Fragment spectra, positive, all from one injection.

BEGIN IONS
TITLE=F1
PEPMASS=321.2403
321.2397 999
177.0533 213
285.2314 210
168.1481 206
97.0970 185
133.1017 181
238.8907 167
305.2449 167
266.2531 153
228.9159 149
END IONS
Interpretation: Ion formula probably C18H34NaO3+. This ion alone may not settle the call. RT = 407 s

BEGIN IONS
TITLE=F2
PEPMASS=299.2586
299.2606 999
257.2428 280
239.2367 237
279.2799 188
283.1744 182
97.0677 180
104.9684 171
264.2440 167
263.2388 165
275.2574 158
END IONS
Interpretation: Ion formula probably C18H35O3+. Some main peaks are unassigned, so the spectrum may be mixed. RT = 407 s

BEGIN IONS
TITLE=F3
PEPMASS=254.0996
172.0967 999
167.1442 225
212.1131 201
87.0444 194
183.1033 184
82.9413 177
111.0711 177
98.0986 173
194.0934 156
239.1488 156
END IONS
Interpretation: Fragments with one fitting formula: 87.0444 C4H7O2+. RT = 404 s

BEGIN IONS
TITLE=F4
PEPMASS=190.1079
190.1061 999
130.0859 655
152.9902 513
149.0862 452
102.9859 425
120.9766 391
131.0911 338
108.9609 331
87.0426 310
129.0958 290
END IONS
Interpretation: Ion formula probably C8H16NO4+. This spectrum alone may not be enough to confirm it. Some main peaks are unassigned, so the spectrum may be mixed. RT = 403 s

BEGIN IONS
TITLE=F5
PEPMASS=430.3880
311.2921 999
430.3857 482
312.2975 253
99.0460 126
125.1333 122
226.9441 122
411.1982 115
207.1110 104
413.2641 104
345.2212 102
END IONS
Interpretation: [M]+ of C25H52NO4; a weak lead is bis(2-hydroxyethyl)-methyl-(2-octadecanoyloxyethyl)azanium, CCCCCCCCCCCCCCCCCC(=O)OCC[N+](C)(CCO)CCO or something close to it. A better scan would help confirm this. RT = 409 s.
Peak assignments: m/z 125.1333 C9H17+; m/z 311.2921 C20H39O2+; m/z 430.3857 C25H52NO4+ (precursor)
Ranked candidates: bis(2-hydroxyethyl)-methyl-(2-octadecanoyloxyethyl)azanium, CCCCCCCCCCCCCCCCCC(=O)OCC[N+](C)(CCO)CCO as [M]+: 53%; 2-(2-prop-2-enoxyethoxy)ethyl octadecanoate, C=CCOCCOCCOC(=O)CCCCCCCCCCCCCCCCC as [M+NH4]+: 3%; 2-[2-[2-(methylamino)ethoxy]ethoxy]ethyl octadecanoate, CCCCCCCCCCCCCCCCCC(=O)OCCOCCOCCNC as [M+H]+: 3%; not listed: 41%

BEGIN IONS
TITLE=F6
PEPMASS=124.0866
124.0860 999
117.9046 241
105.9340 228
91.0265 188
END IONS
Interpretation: Ion formula probably C6H10N3+. A better scan would help confirm this. RT = 406 s

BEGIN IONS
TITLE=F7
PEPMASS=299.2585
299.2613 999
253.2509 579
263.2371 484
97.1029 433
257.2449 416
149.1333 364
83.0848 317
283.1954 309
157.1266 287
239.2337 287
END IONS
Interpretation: Mass differences fit 2 H2O to 263.2371, CH2O2 to 253.2509. Fragments with one fitting formula: 83.0848 C6H11+. RT = 409 s

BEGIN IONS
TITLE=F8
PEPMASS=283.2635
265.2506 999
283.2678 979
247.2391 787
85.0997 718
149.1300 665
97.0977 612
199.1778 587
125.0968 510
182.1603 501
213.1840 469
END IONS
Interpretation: Fragments with one fitting formula: 85.0997 C6H13+. RT = 403 s

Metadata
Organism or sample type: Homo sapiens
Acquired on: maXis
Method: C18 positive ESI, maXis Q-TOF
Title: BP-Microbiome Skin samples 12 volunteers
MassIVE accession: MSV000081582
